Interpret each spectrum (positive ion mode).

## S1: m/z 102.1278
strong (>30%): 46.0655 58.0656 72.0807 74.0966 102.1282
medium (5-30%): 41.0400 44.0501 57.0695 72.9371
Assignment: [M+H]+ of C6H15N, probably Triethylamine, CCN(CC)CC. Likely class: Organonitrogen compounds.
Annotated peaks: 102.1282 = precursor | 74.0966 = C4H12N+ (C2H4 lost) | 72.0807 = C4H10N+ (C2H6 lost) | 58.0656 = C3H8N+ (C3H8 lost) | 57.0695 = C4H9+ (C2H7N lost) | 46.0655 = C2H8N+ (C4H8 lost) | 44.0501 = C2H6N+ (C4H10 lost)
Possible structures for C6H15N [M+H]+ (probability): Triethylamine, CCN(CC)CC (80%) | none of these (20%)

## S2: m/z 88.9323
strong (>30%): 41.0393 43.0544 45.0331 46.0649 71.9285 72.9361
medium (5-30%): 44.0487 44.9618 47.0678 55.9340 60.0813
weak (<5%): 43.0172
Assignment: Likely iron adduct ion: FeHO2+.

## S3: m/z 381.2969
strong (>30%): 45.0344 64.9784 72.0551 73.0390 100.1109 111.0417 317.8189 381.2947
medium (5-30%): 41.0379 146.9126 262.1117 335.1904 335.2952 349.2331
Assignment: Small ions: 100.1109 C6H14N+, 73.0390 C2H5N2O+, 72.0551 C2H6N3+, 41.0379 C3H5+.

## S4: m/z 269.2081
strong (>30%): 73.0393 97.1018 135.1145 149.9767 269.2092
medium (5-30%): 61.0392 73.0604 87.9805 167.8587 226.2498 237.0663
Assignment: Not annotated.

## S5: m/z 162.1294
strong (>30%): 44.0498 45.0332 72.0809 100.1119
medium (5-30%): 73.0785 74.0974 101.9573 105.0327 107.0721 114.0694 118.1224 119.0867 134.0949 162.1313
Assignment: Small ions: 100.1119 C6H14N+, 72.0809 C4H10N+, 44.0498 C2H6N+.

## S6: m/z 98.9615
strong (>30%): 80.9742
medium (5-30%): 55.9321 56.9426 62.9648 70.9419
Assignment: Likely inorganic or metal-containing ion.

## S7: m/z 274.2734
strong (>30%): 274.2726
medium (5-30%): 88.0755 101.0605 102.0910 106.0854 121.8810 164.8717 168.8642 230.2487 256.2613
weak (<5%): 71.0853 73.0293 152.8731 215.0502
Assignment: [M+H]+ of C16H35NO2; a weak lead is Lauryldiethanolamine, CCCCCCCCCCCCN(CCO)CCO or something close to it.
Annotated peaks: 274.2726 = precursor | 256.2613 = C16H34NO+ (H2O lost) | 106.0854 = C4H12NO2+ | 102.0910 = C5H12NO+ | 88.0755 = C4H10NO+ | 71.0853 = C5H11+
Possible structures (probability): Palmitic acid, CCCCCCCCCCCCCCCC(=O)O as [M+NH4]+ (30%) | Lauryldiethanolamine, CCCCCCCCCCCCN(CCO)CCO as [M+H]+ (30%) | none of these (40%)

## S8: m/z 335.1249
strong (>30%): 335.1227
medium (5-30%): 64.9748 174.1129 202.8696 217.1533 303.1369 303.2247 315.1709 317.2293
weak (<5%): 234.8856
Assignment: Tentative composition C19H20NaO4+. A better scan would help confirm this.

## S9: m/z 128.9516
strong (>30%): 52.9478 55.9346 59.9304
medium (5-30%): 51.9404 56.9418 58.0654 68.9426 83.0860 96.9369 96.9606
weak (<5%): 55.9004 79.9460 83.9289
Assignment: Likely inorganic or metal-containing ion.

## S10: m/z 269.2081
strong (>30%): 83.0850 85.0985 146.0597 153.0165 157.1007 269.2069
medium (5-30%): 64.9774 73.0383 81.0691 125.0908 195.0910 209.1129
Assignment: Unknown.

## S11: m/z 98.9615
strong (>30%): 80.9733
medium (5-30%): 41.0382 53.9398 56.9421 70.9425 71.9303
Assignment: Likely inorganic or metal-containing ion.

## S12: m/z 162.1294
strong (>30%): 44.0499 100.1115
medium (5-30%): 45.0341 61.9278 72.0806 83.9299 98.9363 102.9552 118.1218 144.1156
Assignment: Small ions: 100.1115 C6H14N+, 72.0806 C4H10N+, 44.0499 C2H6N+.

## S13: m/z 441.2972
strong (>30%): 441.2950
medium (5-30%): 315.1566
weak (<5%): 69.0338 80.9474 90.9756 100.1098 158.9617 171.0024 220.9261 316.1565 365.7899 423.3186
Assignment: [M+Na]+ of C26H42O4; a weak lead is Diisononyl phthalate, CC(C)CCCCCCOC(=O)c1ccccc1C(=O)OCCCCCCC(C)C or something close to it. This spectrum alone may not be enough to confirm it.
Annotated peaks: 441.2950 = precursor | 315.1566 = C17H24NaO4+ | 69.0338 = C4H5O+
Possible structures for C26H42O4 [M+Na]+ (probability): Diisononyl phthalate, CC(C)CCCCCCOC(=O)c1ccccc1C(=O)OCCCCCCC(C)C (37%) | Bis(3,5,5-trimethylhexyl) phthalate, CC(CCOC(=O)c1ccccc1C(=O)OCCC(C)CC(C)(C)C)CC(C)(C)C (9%) | bis(2,4-dimethylheptyl) benzene-1,2-dicarboxylate, CCCC(C)CC(C)COC(=O)c1ccccc1C(=O)OCC(C)CC(C)CCC (6%) | Dinonyl phthalate, CCCCCCCCCOC(=O)c1ccccc1C(=O)OCCCCCCCCC (4%) | Di(2,6-dimethyl-4-heptyl) phthalate, CC(C)CC(CC(C)C)OC(=O)c1ccccc1C(=O)OC(CC(C)C)CC(C)C (3%) | none of these (41%)

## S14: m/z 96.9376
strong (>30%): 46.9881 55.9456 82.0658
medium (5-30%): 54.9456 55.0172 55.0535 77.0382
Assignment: Likely inorganic or metal-containing ion.

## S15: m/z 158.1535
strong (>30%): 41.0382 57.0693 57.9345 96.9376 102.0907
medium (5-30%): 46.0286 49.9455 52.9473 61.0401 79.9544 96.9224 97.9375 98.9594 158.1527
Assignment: C9H20NO+; most likely C9H19NO as [M+H]+. No structure assigned. Some main peaks are unassigned, so the spectrum may be mixed.

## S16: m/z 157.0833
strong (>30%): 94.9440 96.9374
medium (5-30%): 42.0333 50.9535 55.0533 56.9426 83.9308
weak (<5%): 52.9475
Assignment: Likely inorganic or metal-containing ion. A better scan would help confirm this.

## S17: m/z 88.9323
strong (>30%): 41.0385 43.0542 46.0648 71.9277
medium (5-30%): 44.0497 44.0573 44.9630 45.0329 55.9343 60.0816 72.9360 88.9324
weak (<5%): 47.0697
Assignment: Likely iron adduct ion: FeHO2+.

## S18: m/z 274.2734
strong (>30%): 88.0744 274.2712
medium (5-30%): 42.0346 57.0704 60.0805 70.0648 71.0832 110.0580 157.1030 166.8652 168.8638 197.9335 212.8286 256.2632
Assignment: Neutral losses: H2O to 256.2632. Small ions: 88.0744 C4H10NO+, 70.0648 C4H8N+, 60.0805 C3H10N+, 57.0704 C4H9+, 42.0346 C2H4N+.

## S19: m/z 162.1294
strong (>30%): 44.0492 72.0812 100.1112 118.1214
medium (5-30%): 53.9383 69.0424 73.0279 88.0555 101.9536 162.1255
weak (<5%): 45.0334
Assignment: Small ions: 100.1112 C6H14N+, 44.0492 C2H6N+.

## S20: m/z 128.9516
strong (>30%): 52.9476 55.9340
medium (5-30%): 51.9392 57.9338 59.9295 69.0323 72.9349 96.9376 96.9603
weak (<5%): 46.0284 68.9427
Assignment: Likely inorganic or metal-containing ion.

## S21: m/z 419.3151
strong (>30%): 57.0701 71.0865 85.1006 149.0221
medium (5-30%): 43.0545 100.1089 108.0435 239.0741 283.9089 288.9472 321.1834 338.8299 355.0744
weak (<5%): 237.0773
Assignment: Tentative composition C26H43O4+. Likely class: Benzene and substituted derivatives. Another ion of the same compound would help confirm this.
Annotated peaks: 149.0221 = C8H5O3+ | 85.1006 = C6H13+ | 57.0701 = C4H9+ | 43.0545 = C3H7+

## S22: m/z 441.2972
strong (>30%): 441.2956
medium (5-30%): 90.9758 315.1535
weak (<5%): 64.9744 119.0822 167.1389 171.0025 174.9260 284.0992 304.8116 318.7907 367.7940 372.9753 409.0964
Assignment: C26H42NaO4+; most likely C26H42O4 as [M+Na]+. No structure assigned.

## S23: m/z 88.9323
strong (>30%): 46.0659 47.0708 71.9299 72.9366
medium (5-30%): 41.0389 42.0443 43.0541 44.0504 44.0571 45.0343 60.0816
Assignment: Likely iron adduct ion: FeHO2+.

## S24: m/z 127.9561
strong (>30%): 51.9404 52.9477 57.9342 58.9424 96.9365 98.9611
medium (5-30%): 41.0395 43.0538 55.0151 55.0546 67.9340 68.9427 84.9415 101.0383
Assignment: Likely inorganic or metal-containing ion.

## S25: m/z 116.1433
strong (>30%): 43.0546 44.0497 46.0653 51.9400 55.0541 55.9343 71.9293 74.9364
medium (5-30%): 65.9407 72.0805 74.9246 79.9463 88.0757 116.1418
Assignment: C7H18N+; most likely C7H17N as [M+H]+. No structure assigned. Some main peaks are unassigned, so the spectrum may be mixed.

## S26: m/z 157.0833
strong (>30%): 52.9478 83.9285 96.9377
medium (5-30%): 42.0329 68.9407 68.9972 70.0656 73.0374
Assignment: Likely inorganic or metal-containing ion.

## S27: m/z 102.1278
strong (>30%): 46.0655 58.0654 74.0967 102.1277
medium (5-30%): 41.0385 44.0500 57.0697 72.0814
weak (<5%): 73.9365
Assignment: [M+H]+ of C6H15N, probably Triethylamine, CCN(CC)CC. Likely class: Organonitrogen compounds.
Annotated peaks: 102.1277 = precursor | 74.0967 = C4H12N+ (C2H4 lost) | 72.0814 = C4H10N+ (C2H6 lost) | 58.0654 = C3H8N+ (C3H8 lost) | 57.0697 = C4H9+ (C2H7N lost) | 46.0655 = C2H8N+ (C4H8 lost) | 44.0500 = C2H6N+ (C4H10 lost) | 41.0385 = C3H5+ (C3H11N lost)
Possible structures for C6H15N [M+H]+ (probability): Triethylamine, CCN(CC)CC (80%) | none of these (20%)

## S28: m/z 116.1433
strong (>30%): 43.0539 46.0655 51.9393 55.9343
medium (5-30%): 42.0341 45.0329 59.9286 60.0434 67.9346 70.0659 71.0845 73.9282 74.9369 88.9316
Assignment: C7H18N+; most likely C7H17N as [M+H]+. No structure assigned. Some main peaks are unassigned, so the spectrum may be mixed.

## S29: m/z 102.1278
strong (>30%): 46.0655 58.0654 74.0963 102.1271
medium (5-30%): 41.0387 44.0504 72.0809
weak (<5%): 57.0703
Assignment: [M+H]+ of C6H15N, probably Triethylamine, CCN(CC)CC. Likely class: Organonitrogen compounds.
Annotated peaks: 102.1271 = precursor | 74.0963 = C4H12N+ (C2H4 lost) | 72.0809 = C4H10N+ (C2H6 lost) | 58.0654 = C3H8N+ (C3H8 lost) | 57.0703 = C4H9+ (C2H7N lost) | 46.0655 = C2H8N+ (C4H8 lost) | 41.0387 = C3H5+ (C3H11N lost)
Possible structures for C6H15N [M+H]+ (probability): Triethylamine, CCN(CC)CC (80%) | none of these (20%)

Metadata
Sample origin: Homo sapiens
Instrument: 6545 Q-TOF LC/MS
Study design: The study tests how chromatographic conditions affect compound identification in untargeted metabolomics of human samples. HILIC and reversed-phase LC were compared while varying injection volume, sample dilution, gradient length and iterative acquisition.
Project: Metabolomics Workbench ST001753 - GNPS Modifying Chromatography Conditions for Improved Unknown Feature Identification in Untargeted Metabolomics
